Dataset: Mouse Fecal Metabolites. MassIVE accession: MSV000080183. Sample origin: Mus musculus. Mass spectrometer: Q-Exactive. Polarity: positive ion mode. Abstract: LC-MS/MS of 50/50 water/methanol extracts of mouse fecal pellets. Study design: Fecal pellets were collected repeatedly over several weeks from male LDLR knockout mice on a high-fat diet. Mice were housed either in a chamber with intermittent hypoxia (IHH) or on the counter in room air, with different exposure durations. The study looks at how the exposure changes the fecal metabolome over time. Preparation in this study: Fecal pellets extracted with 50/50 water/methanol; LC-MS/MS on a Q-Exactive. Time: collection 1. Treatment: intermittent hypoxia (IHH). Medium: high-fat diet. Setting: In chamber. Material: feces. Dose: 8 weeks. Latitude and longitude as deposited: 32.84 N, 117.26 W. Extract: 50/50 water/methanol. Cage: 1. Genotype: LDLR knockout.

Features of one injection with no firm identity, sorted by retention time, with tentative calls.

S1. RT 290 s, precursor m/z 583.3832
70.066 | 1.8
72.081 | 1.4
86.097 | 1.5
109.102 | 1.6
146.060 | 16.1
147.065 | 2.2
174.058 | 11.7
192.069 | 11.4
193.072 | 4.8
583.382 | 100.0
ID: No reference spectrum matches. No formula scored well. Small ions: 109.102 C8H13+, 86.097 C5H12N+, 72.081 C4H10N+, 70.066 C4H8N+.

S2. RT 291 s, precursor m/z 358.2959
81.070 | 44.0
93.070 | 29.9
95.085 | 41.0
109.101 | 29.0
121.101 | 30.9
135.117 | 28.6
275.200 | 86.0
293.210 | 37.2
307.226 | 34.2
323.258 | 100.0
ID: Ion formula probably C20H40NO4+. (p = 0.62).
Peak formulas, by exact mass: m/z 81.070 C6H9+; m/z 93.070 C7H9+; m/z 95.085 C7H11+; m/z 109.101 C8H13+; m/z 121.101 C9H13+; m/z 135.117 C10H15+; m/z 323.258 C20H35O3+ (H2O + NH3 lost)

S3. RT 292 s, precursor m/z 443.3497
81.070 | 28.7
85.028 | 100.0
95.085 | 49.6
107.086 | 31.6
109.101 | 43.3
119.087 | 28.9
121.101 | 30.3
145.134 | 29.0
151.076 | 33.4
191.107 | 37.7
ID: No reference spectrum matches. Candidate ion formulas, none certain: C24H47N2O5+, score 0.10. Small ions: 121.101 C9H13+, 109.101 C8H13+, 107.086 C8H11+, 95.085 C7H11+, 85.028 C4H5O2+, 81.070 C6H9+.

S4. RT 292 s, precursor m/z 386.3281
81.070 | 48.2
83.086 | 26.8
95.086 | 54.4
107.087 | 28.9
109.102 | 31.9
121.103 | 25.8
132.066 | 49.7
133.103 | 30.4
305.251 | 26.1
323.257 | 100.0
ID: Ion formula probably C22H44NO4+. This spectrum alone may not be enough to confirm it. (p = 0.53).
Peak formulas, by exact mass: m/z 81.070 C6H9+; m/z 83.086 C6H11+; m/z 95.086 C7H11+; m/z 107.087 C8H11+; m/z 109.102 C8H13+; m/z 121.103 C9H13+; m/z 132.066 C5H10NO3+; m/z 323.257 C20H35O3+ (C2H9NO lost)

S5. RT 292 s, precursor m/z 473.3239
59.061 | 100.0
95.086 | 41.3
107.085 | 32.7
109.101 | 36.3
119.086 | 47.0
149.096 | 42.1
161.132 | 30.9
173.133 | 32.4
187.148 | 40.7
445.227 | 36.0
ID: C29H45O5+; most likely C29H44O5 as [M+H]+. No structure assigned. This scan alone may not settle the call. (p = 0.81).
Peak formulas, by exact mass: m/z 95.086 C7H11+; m/z 107.085 C8H11+; m/z 109.101 C8H13+; m/z 119.086 C9H11+; m/z 149.096 C10H13O+; m/z 161.132 C12H17+; m/z 173.133 C13H17+; m/z 187.148 C14H19+

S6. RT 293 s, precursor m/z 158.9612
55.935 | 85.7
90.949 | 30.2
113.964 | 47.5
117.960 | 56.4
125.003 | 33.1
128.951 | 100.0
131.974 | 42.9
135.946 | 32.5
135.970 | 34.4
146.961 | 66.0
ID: Likely inorganic or metal-containing ion. (p = 0.80)

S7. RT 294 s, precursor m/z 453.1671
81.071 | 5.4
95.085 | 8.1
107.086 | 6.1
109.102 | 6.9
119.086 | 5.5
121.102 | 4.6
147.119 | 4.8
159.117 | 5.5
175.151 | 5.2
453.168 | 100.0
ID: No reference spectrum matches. No formula scored well. Small ions: 159.117 C12H15+, 121.102 C9H13+, 119.086 C9H11+, 109.102 C8H13+, 107.086 C8H11+, 95.085 C7H11+, 81.071 C6H9+.

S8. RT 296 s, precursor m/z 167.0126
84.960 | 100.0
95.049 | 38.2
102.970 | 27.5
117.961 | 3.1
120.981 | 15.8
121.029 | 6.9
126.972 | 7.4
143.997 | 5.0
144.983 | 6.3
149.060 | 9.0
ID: Likely inorganic or metal-containing ion. (p = 0.80)

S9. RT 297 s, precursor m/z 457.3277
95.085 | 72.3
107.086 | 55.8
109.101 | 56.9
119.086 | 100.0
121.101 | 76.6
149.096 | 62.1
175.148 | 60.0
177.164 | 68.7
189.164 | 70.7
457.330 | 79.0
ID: C29H45O4+; most likely C29H44O4 as [M+H]+. No structure assigned. This scan alone may not settle the call. (p = 0.75).
Peak formulas, by exact mass: m/z 95.085 C7H11+; m/z 107.086 C8H11+; m/z 109.101 C8H13+; m/z 119.086 C9H11+; m/z 121.101 C9H13+; m/z 149.096 C10H13O+; m/z 175.148 C13H19+; m/z 177.164 C13H21+; m/z 189.164 C14H21+; m/z 457.330 C29H45O4+ (precursor)

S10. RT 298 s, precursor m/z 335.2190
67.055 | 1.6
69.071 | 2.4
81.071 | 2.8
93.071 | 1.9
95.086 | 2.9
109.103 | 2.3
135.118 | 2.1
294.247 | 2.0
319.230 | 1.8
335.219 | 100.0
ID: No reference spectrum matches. No formula scored well. Small ions: 109.103 C8H13+, 95.086 C7H11+, 93.071 C7H9+, 81.071 C6H9+, 69.071 C5H9+, 67.055 C5H7+.

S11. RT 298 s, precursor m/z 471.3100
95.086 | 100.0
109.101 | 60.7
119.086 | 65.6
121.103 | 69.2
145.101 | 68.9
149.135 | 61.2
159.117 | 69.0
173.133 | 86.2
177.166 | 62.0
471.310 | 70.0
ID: Ion formula probably C29H43O5+. (p = 0.80).
Peak formulas, by exact mass: m/z 95.086 C7H11+; m/z 109.101 C8H13+; m/z 119.086 C9H11+; m/z 145.101 C11H13+; m/z 159.117 C12H15+; m/z 173.133 C13H17+; m/z 471.310 C29H43O5+ (precursor)

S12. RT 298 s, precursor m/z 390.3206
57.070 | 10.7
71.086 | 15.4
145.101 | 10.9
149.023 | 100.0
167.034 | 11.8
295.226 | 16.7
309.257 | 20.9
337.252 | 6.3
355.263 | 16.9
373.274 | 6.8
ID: Ion formula probably C21H44NO5+. This scan alone may not settle the call.

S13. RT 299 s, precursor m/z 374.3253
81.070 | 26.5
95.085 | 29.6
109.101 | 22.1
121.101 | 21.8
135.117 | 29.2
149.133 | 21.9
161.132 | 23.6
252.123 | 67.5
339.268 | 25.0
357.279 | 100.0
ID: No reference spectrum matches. No formula scored well. Small ions: 149.133 C11H17+, 135.117 C10H15+, 121.101 C9H13+, 109.101 C8H13+, 95.085 C7H11+, 81.070 C6H9+.

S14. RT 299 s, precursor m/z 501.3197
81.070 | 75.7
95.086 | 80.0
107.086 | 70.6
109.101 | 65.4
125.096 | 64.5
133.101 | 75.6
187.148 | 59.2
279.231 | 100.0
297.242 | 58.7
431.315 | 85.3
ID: Ion formula probably C30H45O6+. (p = 0.81).
Peak formulas, by exact mass: m/z 81.070 C6H9+; m/z 95.086 C7H11+; m/z 107.086 C8H11+; m/z 109.101 C8H13+; m/z 125.096 C8H13O+; m/z 133.101 C10H13+; m/z 187.148 C14H19+; m/z 279.231 C18H31O2+; m/z 297.242 C18H33O3+; m/z 431.315 C27H43O4+ (C3H2O2 lost)

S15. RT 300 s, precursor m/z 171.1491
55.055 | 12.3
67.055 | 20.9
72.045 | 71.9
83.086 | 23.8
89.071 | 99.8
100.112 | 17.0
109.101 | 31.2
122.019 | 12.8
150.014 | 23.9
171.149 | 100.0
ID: [M+H]+ of C9H18N2O; best candidate, uncertain: 3-Cyclohexyl-1,1-dimethylurea, CN(C)C(=O)NC1CCCCC1. (p = 0.61).
Structure candidates for C9H18N2O [M+H]+, most likely first: 3-Cyclohexyl-1,1-dimethylurea, CN(C)C(=O)NC1CCCCC1, p=0.61; none of these, p=0.39
Peak formulas, by exact mass: m/z 55.055 C4H7+; m/z 67.055 C5H7+; m/z 72.045 C3H6NO+ (C6H13N lost); m/z 83.086 C6H11+ (C3H8N2O lost); m/z 89.071 C3H9N2O+ (C6H10 lost); m/z 100.112 C6H14N+ (C3H5NO lost); m/z 109.101 C8H13+ (CH6N2O lost); m/z 171.149 C9H19N2O+ (precursor)

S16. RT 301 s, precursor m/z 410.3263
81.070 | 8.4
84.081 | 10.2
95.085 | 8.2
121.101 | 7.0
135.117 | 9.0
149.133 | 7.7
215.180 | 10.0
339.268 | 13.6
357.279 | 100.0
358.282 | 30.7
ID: Likely Deoxycholic acid, CC(CCC(=O)O)C1CCC2C3CCC4CC(O)CCC4(C)C3CC(O)C12C or a close isomer (C24H40O4, [M+NH4]+). Class: Steroids and steroid derivatives. (p = 0.85).
Structure candidates for C24H40O4 [M+NH4]+, most likely first: Deoxycholic acid, CC(CCC(=O)O)C1CCC2C3CCC4CC(O)CCC4(C)C3CC(O)C12C, p=0.41; Hyodeoxycholic acid, CC(CCC(=O)O)C1CCC2C3CC(O)C4CC(O)CCC4(C)C3CCC12C, p=0.08; ChenoDeoxyCholic acid, CC(CCC(=O)O)C1CCC2C3C(O)CC4CC(O)CCC4(C)C3CCC12C, p=0.08; CC(CCC(=O)O)C1CCC2C3CCC4CC(O)CCC4(C)C3C(O)CC12C, p=0.04; 11beta,12beta-Dihydroxy-5beta-cholan-24-oic Acid, CC(CCC(=O)O)C1CCC2C3CCC4CCCCC4(C)C3C(O)C(O)C12C, p=0.04; none of these, p=0.35
Peak formulas, by exact mass: m/z 81.070 C6H9+; m/z 95.085 C7H11+; m/z 121.101 C9H13+; m/z 135.117 C10H15+; m/z 149.133 C11H17+; m/z 215.180 C16H23+; m/z 339.268 C24H35O+ (H9NO3 lost); m/z 357.279 C24H37O2+ (2 H2O + NH3 lost)

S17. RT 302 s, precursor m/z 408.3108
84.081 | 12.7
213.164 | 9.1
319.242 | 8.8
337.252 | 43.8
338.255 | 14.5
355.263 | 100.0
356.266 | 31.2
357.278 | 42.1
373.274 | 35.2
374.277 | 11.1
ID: [M+NH4]+ of C24H38O4; a weak lead is 7alpha-hydroxy-3-oxo-5beta-cholan-24-oate, CC(CCC(=O)O)C1CCC2C3C(O)CC4CC(=O)CCC4(C)C3CCC12C or something close to it. Class: Steroids and steroid derivatives. (p = 0.69).
Structure candidates for C24H38O4 [M+NH4]+, most likely first: 7alpha-hydroxy-3-oxo-5beta-cholan-24-oate, CC(CCC(=O)O)C1CCC2C3C(O)CC4CC(=O)CCC4(C)C3CCC12C, p=0.42; 12alpha-hydroxy-3-oxo-5beta-cholan-24-oate, CC(CCC(=O)O)C1CCC2C3CCC4CC(=O)CCC4(C)C3CC(O)C12C, p=0.24; 3beta-Hydroxy-11-oxo-5beta-cholan-24-oic Acid, CC(CCC(=O)O)C1CCC2C3CCC4CC(O)CCC4(C)C3C(=O)CC12C, p=0.06; CC(CCC(=O)O)C1CCC2C3CC(=O)C4CC(O)CCC4(C)C3CCC12C, p=0.05; none of these, p=0.23
Peak formulas, by exact mass: m/z 213.164 C16H21+; m/z 319.242 C24H31+ (H11NO4 lost); m/z 337.252 C24H33O+ (H9NO3 lost); m/z 355.263 C24H35O2+ (2 H2O + NH3 lost); m/z 373.274 C24H37O3+ (H2O + NH3 lost)

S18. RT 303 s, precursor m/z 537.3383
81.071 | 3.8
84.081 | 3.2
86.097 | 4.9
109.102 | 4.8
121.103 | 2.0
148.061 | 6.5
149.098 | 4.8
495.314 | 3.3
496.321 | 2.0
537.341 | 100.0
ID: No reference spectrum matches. No formula scored well. Small ions: 121.103 C9H13+, 109.102 C8H13+, 86.097 C5H12N+, 84.081 C5H10N+, 81.071 C6H9+. Commonly read as 86.097 (leucine or isoleucine immonium), 84.081 (lysine or pipecolate immonium), though other structures fit.

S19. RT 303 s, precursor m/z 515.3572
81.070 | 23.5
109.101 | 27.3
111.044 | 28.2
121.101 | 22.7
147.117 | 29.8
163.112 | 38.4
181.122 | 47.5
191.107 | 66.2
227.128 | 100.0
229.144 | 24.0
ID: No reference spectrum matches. Candidate ion formulas, none certain: C28H51O8+, score 0.41. Small ions: 147.117 C11H15+, 121.101 C9H13+, 109.101 C8H13+, 81.070 C6H9+.

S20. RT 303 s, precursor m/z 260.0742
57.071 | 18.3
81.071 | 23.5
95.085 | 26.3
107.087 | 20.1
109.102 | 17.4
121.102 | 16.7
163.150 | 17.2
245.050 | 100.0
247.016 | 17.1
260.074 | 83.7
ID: Ion formula probably C14H14NO2S+. (p = 0.59).
Peak formulas, by exact mass: m/z 57.071 C4H9+; m/z 81.071 C6H9+; m/z 107.087 C8H11+; m/z 260.074 C14H14NO2S+ (precursor)

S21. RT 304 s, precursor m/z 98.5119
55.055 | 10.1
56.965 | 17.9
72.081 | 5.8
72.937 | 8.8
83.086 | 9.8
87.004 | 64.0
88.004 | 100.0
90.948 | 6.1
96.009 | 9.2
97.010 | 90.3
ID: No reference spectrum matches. No formula scored well.

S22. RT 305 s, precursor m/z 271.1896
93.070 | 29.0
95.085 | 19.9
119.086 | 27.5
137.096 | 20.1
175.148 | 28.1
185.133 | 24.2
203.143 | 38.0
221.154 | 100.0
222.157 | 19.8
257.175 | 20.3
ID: A weak lead: FA 14:2;O2 methyl ester, C15H26O4, [M+H]+. (p = 0.52).
Peak formulas, by exact mass: m/z 93.070 C7H9+; m/z 95.085 C7H11+; m/z 119.086 C9H11+; m/z 137.096 C9H13O+; m/z 175.148 C13H19+ (C2H8O4 lost); m/z 185.133 C14H17+ (CH10O4 lost); m/z 203.143 C14H19O+ (CH8O3 lost); m/z 221.154 C14H21O2+ (CH6O2 lost); m/z 257.175 C14H25O4+ (CH2 lost)

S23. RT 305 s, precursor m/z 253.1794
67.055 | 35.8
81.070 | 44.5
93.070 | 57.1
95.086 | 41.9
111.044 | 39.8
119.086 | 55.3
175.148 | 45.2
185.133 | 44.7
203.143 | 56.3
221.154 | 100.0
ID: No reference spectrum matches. No formula scored well. Mass differences fit CH4O to 221.154. Small ions: 119.086 C9H11+, 95.086 C7H11+, 93.070 C7H9+, 81.070 C6H9+, 67.055 C5H7+.

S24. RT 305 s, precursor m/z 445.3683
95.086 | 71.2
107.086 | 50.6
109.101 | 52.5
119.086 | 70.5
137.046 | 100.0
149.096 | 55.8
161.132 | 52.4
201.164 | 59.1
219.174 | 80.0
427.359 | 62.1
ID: C29H49O3+; most likely C29H48O3 as [M+H]+. No structure assigned. (p = 0.85).
Peak formulas, by exact mass: m/z 95.086 C7H11+; m/z 107.086 C8H11+; m/z 109.101 C8H13+; m/z 119.086 C9H11+; m/z 149.096 C10H13O+; m/z 161.132 C12H17+; m/z 201.164 C15H21+; m/z 219.174 C15H23O+; m/z 427.359 C29H47O2+ (H2O lost)

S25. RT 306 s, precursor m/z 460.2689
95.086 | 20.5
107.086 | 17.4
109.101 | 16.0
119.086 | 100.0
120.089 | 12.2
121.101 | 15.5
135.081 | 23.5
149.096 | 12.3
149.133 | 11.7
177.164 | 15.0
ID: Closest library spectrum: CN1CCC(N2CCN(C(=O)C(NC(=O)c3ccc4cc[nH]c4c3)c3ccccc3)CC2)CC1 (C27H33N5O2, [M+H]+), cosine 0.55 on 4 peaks; too weak to name it. Candidate ion formulas, none certain: C26H38NO6+, score 0.26. Small ions: 149.133 C11H17+, 121.101 C9H13+, 119.086 C9H11+, 109.101 C8H13+, 107.086 C8H11+, 95.086 C7H11+.

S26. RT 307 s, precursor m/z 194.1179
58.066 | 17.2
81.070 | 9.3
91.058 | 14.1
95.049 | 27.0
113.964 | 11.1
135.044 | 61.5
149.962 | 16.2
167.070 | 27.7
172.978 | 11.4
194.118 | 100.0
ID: C11H16NO2+; most likely C11H15NO2 as [M+H]+. No structure assigned. (p = 0.84).
Peak formulas, by exact mass: m/z 58.066 C3H8N+; m/z 81.070 C6H9+; m/z 95.049 C6H7O+ (C5H9NO lost); m/z 135.044 C8H7O2+ (C3H9N lost); m/z 194.118 C11H16NO2+ (precursor)

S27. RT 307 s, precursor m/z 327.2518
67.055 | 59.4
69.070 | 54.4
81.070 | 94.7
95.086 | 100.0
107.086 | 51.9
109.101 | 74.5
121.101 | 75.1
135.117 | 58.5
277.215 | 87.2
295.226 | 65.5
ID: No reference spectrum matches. No formula scored well. Mass differences fit CH4O to 295.226. Small ions: 135.117 C10H15+, 121.101 C9H13+, 109.101 C8H13+, 107.086 C8H11+, 95.086 C7H11+, 81.070 C6H9+, 69.070 C5H9+, 67.055 C5H7+.

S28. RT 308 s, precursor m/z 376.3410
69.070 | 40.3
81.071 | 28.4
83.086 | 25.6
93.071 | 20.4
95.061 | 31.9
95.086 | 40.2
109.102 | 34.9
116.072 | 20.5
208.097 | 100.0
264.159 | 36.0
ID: Ion formula probably C21H46NO4+. This spectrum alone may not be enough to confirm it. (p = 0.56).
Peak formulas, by exact mass: m/z 69.070 C5H9+; m/z 81.071 C6H9+; m/z 83.086 C6H11+; m/z 93.071 C7H9+; m/z 95.086 C7H11+; m/z 109.102 C8H13+

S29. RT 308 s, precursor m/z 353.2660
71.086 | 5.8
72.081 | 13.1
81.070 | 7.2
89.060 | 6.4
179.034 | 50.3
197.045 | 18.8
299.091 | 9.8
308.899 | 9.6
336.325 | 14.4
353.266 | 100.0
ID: The ion is C19H38NaO4+. This ion alone may not settle the call.

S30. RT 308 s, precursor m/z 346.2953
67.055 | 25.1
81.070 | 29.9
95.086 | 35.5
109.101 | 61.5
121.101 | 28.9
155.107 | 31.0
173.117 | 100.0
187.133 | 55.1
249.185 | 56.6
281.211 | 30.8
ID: A weak lead: FA 19:1;O2, C19H36O4, [M+NH4]+. (p = 0.54).
Peak formulas, by exact mass: m/z 67.055 C5H7+; m/z 81.070 C6H9+; m/z 95.086 C7H11+; m/z 109.101 C8H13+; m/z 121.101 C9H13+; m/z 155.107 C9H15O2+; m/z 173.117 C9H17O3+; m/z 187.133 C10H19O3+

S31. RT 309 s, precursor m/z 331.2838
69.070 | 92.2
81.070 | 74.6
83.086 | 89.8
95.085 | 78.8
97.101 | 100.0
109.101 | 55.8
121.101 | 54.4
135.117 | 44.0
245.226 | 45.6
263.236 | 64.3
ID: [M+H]+ of C19H38O4; a weak lead is methyl 10,18-dihydroxyoctadecanoate, COC(=O)CCCCCCCCC(O)CCCCCCCCO or something close to it. Class: Fatty Acyls. (p = 0.51).
Structure candidates for C19H38O4 [M+H]+, most likely first: methyl 9,18-dihydroxyoctadecanoate, COC(=O)CCCCCCCC(O)CCCCCCCCCO, p=0.18; methyl 10,18-dihydroxyoctadecanoate, COC(=O)CCCCCCCCC(O)CCCCCCCCO, p=0.16; methyl 9,10-dihydroxyoctadecanoate, CCCCCCCCC(O)C(O)CCCCCCCC(=O)OC, p=0.04; none of these, p=0.62
Peak formulas, by exact mass: m/z 69.070 C5H9+; m/z 81.070 C6H9+; m/z 83.086 C6H11+; m/z 95.085 C7H11+; m/z 97.101 C7H13+; m/z 109.101 C8H13+; m/z 121.101 C9H13+; m/z 135.117 C10H15+; m/z 245.226 C18H29+ (CH10O4 lost); m/z 263.236 C18H31O+ (CH8O3 lost)

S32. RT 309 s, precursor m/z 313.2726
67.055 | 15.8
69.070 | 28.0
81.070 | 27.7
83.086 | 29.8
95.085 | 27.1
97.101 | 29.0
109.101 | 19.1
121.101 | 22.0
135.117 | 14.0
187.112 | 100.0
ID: The ion is C19H37O3+. Class: Fatty Acyls. May be an in-source fragment. (p = 0.98).
Peak formulas, by exact mass: m/z 67.055 C5H7+; m/z 69.070 C5H9+; m/z 81.070 C6H9+; m/z 83.086 C6H11+; m/z 95.085 C7H11+; m/z 97.101 C7H13+; m/z 109.101 C8H13+; m/z 121.101 C9H13+; m/z 135.117 C10H15+

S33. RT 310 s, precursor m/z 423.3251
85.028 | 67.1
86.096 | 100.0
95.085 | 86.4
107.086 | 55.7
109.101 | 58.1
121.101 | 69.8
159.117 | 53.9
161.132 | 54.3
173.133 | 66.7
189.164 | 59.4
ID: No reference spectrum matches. Candidate ion formulas, none certain: C24H43N2O4+, score 0.09. Small ions: 173.133 C13H17+, 121.101 C9H13+, 109.101 C8H13+, 107.086 C8H11+, 95.085 C7H11+, 86.096 C5H12N+, 85.028 C4H5O2+. Commonly read as 86.096 (leucine or isoleucine immonium), though other structures fit.

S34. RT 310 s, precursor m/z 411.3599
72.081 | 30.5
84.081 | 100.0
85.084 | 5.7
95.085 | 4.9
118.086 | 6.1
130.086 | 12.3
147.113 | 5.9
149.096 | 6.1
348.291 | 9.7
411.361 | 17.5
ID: A weak lead: FA 18:1 amide of lysine, C24H46N2O3, [M+H]+. (p = 0.61).
Peak formulas, by exact mass: m/z 72.081 C4H10N+; m/z 84.081 C5H10N+; m/z 95.085 C7H11+; m/z 118.086 C5H12NO2+; m/z 130.086 C6H12NO2+; m/z 147.113 C6H15N2O2+; m/z 149.096 C10H13O+; m/z 348.291 C22H38NO2+ (C2H9NO lost); m/z 411.361 C24H47N2O3+ (precursor)
